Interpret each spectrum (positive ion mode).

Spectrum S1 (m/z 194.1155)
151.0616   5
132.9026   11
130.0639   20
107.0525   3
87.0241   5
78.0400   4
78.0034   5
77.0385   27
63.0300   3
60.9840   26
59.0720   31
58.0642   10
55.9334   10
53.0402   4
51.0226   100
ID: Likely formula C11H15NO2 ([M+H]+, ion C11H16NO2+). Confidence 0.86. Retention time: 0.2 min.
Structure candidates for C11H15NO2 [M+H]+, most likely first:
13% 3,4-Methylenedioxy-N-methylamphetamine (MDMA), CNC(C)Cc1ccc2c(c1)OCO2
4% 1,3-Benzodioxolylbutanamine, CCC(N)Cc1ccc2c(c1)OCO2
83% something else
Fragment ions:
51.0226 = C4H3+
58.0642 = C3H8N+
77.0385 = C6H5+
130.0639 = C9H8N+

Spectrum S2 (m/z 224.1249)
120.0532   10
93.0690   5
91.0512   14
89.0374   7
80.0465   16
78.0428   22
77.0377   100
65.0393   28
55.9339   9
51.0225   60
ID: Ion formula probably C12H18NO3+. Confidence 0.78. Retention time: 0.2 min.
Fragment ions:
51.0225 = C4H3+
65.0393 = C5H5+
77.0377 = C6H5+
89.0374 = C7H5+
93.0690 = C7H9+

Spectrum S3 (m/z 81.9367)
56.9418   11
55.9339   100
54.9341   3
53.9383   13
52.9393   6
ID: Likely inorganic or metal-containing ion. Confidence 0.80. Retention time: 0.7 min.

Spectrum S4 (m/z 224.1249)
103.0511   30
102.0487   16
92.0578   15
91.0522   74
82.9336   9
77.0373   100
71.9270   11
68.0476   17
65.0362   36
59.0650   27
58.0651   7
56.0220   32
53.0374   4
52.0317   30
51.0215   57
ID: Ion formula C12H18NO3+; adduct and structure open. This scan alone may not settle the call. Some main peaks are unassigned, so the spectrum may be mixed. Retention time: 0.7 min.

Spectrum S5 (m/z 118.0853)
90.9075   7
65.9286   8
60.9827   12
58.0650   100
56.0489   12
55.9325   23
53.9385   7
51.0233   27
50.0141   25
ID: Ion formula probably C5H12NO2+. Confidence 0.56. Retention time: 0.8 min.
Fragment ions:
51.0233 = C4H3+
56.0489 = C3H6N+
58.0650 = C3H8N+

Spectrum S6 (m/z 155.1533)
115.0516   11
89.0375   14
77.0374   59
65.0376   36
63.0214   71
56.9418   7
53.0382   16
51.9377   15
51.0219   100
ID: Likely formula C9H18N2 ([M+H]+, ion C9H19N2+). Confidence 0.70. Retention time: 1.0 min.
Fragment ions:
51.0219 = C4H3+
53.0382 = C4H5+
63.0214 = C5H3+
65.0376 = C5H5+
77.0374 = C6H5+

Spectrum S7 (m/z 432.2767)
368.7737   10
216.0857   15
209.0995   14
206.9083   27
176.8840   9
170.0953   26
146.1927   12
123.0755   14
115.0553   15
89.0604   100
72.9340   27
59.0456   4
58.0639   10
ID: Small ions: 89.0604 C4H9O2+, 58.0639 C3H8N+. Commonly read as 89.0604 (polyethylene glycol unit), though other structures fit. Ranked ion formulas (unconfirmed): C22H42NO5S+ (score 0.17, explains 53%). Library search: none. Retention time: 1.0 min.

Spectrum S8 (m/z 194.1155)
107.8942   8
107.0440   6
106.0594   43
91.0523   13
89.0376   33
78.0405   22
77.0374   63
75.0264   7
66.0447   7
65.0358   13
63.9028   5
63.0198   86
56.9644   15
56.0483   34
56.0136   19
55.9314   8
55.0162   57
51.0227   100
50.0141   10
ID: Likely formula C11H15NO2 ([M+H]+, ion C11H16NO2+). Confidence 0.83. Retention time: 1.0 min.
Structure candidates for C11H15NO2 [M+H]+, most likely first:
13% 3,4-Methylenedioxy-N-methylamphetamine (MDMA), CNC(C)Cc1ccc2c(c1)OCO2
87% something else
Fragment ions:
51.0227 = C4H3+
55.0162 = C3H3O+
56.0136 = C2H2NO+
56.0483 = C3H6N+
77.0374 = C6H5+
89.0376 = C7H5+

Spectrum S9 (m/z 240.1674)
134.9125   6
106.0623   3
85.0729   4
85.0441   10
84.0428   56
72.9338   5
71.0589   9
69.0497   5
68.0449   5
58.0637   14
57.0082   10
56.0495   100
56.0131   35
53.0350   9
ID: Ion formula probably C12H22N3O2+. This scan alone may not settle the call. Confidence 0.55. Retention time: 1.0 min.
Fragment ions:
56.0131 = C2H2NO+
56.0495 = C3H6N+
58.0637 = C3H8N+
71.0589 = C3H7N2+
84.0428 = C4H6NO+

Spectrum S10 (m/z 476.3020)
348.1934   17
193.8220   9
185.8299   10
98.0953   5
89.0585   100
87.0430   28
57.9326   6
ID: Likely decaethylene glycol, OCCOCCOCCOCCOCCOCCOCCOCCOCCOCCO (C20H42O11, [M+NH4]+). Confidence 0.84. Retention time: 1.0 min.
Structure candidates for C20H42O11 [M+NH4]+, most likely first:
84% decaethylene glycol, OCCOCCOCCOCCOCCOCCOCCOCCOCCOCCO
16% something else
Fragment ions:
87.0430 = C4H7O2+
89.0585 = C4H9O2+ (*CCOCCO)

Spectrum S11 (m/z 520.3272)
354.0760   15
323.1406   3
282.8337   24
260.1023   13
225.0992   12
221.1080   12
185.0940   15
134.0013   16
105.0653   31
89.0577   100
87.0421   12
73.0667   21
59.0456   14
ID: Ion formula probably C22H50NO12+. This scan alone may not settle the call. Some main peaks are unassigned, so the spectrum may be mixed. Retention time: 1.1 min.

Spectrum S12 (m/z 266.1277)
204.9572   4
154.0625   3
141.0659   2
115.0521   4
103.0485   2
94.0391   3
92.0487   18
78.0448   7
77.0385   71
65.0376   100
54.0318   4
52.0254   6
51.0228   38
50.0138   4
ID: Likely formula C16H15N3O ([M+H]+, ion C16H16N3O+). Confidence 0.74. Retention time: 1.2 min.
Fragment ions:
51.0228 = C4H3+
65.0376 = C5H5+
77.0385 = C6H5+
92.0487 = C6H6N+

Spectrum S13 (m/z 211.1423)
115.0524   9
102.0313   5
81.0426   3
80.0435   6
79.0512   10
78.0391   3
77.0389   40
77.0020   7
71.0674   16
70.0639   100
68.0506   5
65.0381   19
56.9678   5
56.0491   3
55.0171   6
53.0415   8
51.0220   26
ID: Tentatively Cyclo(proline-leucine), CC(C)CC1NC(=O)C2CCCN2C1=O or a related isomer (C11H18N2O2, [M+H]+). Class: Carboxylic acids and derivatives. Confidence 0.50. Retention time: 1.2 min.
Structure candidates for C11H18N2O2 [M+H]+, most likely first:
50% Cyclo(proline-leucine), CC(C)CC1NC(=O)C2CCCN2C1=O
50% something else
Fragment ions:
51.0220 = C4H3+
55.0171 = C3H3O+
65.0381 = C5H5+
68.0506 = C4H6N+
70.0639 = C4H8N+
77.0389 = C6H5+
115.0524 = C9H7+

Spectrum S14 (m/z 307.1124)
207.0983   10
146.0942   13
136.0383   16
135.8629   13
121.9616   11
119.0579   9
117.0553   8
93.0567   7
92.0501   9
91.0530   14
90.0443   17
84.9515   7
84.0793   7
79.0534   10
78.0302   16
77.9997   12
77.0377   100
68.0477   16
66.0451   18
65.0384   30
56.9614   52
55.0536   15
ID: Small ions: 84.0793 C5H10N+, 55.0536 C4H7+. Formula: undetermined. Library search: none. Retention time: 1.2 min.

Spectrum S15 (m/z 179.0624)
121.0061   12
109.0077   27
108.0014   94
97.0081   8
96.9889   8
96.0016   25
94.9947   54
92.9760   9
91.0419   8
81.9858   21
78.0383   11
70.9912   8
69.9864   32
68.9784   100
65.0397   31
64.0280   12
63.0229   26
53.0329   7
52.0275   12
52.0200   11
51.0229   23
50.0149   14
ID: Tentatively N,N-dimethyl-1,3-benzothiazol-2-amine, CN(C)c1nc2ccccc2s1 (C9H10N2S, [M+H]+). Confidence 0.60. Retention time: 1.2 min.
Structure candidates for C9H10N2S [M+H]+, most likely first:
60% N,N-dimethyl-1,3-benzothiazol-2-amine, CN(C)c1nc2ccccc2s1
40% something else
Fragment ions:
51.0229 = C4H3+
63.0229 = C5H3+
65.0397 = C5H5+
68.9784 = C3HS+
94.9947 = C5H3S+

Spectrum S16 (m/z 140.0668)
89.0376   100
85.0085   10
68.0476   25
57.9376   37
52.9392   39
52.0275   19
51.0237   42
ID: Ion formula probably C5H11NNaO2+. This ion alone may not settle the call. Retention time: 1.3 min.

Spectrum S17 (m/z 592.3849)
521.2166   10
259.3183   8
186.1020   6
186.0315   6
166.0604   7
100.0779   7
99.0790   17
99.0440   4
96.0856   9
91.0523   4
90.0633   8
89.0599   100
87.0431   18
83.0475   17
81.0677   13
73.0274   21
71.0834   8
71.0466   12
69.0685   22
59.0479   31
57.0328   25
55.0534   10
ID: Ion formula probably C26H58NO13+. Confidence 0.51. Retention time: 1.3 min.
Structure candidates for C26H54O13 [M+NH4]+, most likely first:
11% CCC(CO)(COCCOCCOCCOCCOCCO)COCCOCCOCCOCCOCCO (in silico)
89% something else
Fragment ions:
55.0534 = C4H7+
57.0328 = C3H5O+
59.0479 = C3H7O+
69.0685 = C5H9+
73.0274 = C3H5O2+
83.0475 = C5H7O+
87.0431 = C4H7O2+
89.0599 = C4H9O2+
91.0523 = C7H7+
99.0790 = C6H11O+

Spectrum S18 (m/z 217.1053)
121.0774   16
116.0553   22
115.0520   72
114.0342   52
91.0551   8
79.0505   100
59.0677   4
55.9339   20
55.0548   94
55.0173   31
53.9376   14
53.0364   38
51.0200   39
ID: Small ions: 55.0548 C4H7+, 55.0173 C3H3O+. Formula: undetermined. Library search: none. Retention time: 1.3 min.

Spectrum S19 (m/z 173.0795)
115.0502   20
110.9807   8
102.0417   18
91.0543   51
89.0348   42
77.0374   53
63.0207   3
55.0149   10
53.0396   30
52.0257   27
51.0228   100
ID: Likely formula C8H12O4 ([M+H]+, ion C8H13O4+). Confidence 0.79. Retention time: 1.3 min.
Structure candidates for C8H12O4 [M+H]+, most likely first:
21% 1,4-Cyclohexanedicarboxylic acid, O=C(O)C1CCC(C(=O)O)CC1
5% 4,7-dihydroxy-3a,4,5,6,7,7a-hexahydro-3H-2-benzofuran-1-one, O=C1OCC2C(O)CCC(O)C12
5% O=C1CC2C(CC(O)C2CO)O1
4% O=C1CC2C(O)CC(O)C2CO1
65% something else
Fragment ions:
51.0228 = C4H3+
53.0396 = C4H5+
77.0374 = C6H5+
91.0543 = C7H7+

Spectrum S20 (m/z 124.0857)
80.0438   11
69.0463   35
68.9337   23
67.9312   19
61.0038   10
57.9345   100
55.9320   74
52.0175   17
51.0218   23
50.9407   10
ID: Likely inorganic or metal-containing ion. This scan alone may not settle the call. Confidence 0.73. Retention time: 1.4 min.

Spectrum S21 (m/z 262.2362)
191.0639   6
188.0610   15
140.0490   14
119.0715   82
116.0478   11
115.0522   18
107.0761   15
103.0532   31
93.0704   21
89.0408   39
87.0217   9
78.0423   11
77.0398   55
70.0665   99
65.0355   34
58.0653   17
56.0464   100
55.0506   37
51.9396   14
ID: Ion formula probably C14H32NO3+. This scan alone may not settle the call. Retention time: 1.4 min.

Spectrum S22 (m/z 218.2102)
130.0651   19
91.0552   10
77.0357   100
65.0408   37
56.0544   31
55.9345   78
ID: Ion formula probably C12H28NO2+. This scan alone may not settle the call. Some main peaks are unassigned, so the spectrum may be mixed. Retention time: 1.4 min.

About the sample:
Species: Antarctic bacteria
Instrument: Agilent QTOF
Medium: ES
Treatment: sodium nitroprusside (SNP)
Dataset: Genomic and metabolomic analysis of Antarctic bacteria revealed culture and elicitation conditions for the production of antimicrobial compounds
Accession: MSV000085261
